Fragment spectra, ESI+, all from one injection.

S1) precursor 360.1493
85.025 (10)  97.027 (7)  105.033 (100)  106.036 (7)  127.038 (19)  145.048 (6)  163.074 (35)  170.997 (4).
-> Likely formula C12H22O11 ([M+NH4]+, ion C12H26NO11+). A better scan would help confirm this. Estimated probability 0.91. Eluted at 0.4 min.
Peak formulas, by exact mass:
  97.027 = C5H5O2+
  105.033 = C7H5O+
  127.038 = C6H7O3+

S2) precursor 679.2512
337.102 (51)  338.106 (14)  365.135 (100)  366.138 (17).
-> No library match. Tentative formulas, best first: C26H44N2NaO17+ 0.09. Eluted at 0.4 min.

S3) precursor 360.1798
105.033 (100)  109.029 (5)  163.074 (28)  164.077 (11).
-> Likely Di(propylene glycol) dibenzoate, CC(COCC(C)OC(=O)c1ccccc1)OC(=O)c1ccccc1 or a close isomer (C20H22O5, [M+NH4]+). Likely class: Benzene and substituted derivatives. Estimated probability 0.80. Eluted at 0.7 min.
Peak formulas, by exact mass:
  105.033 = C7H5O+
  109.029 = C6H5O2+
  163.074 = C10H11O2+
Chance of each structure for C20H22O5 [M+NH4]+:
  Di(propylene glycol) dibenzoate, CC(COCC(C)OC(=O)c1ccccc1)OC(=O)c1ccccc1, p=30%
  2-(2-benzoyloxypropoxy)propyl benzoate, CC(COC(=O)c1ccccc1)OCC(C)OC(=O)c1ccccc1, p=14%
  2-(1-benzoyloxypropan-2-yloxy)propyl benzoate, CC(COC(=O)c1ccccc1)OC(C)COC(=O)c1ccccc1, p=6%
  3-(3-benzoyloxypropoxy)propyl benzoate, O=C(OCCCOCCCOC(=O)c1ccccc1)c1ccccc1, p=4%
  none of these, p=46%

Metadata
Source: Homo sapiens
Acquired on: maXis
Study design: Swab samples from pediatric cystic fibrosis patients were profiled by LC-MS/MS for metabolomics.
Method: maXis LC-MS/MS
Clinical group: pediatric cystic fibrosis
Data set: Pediatric CF samples
Keywords: Cystic fibrosis, pediatric
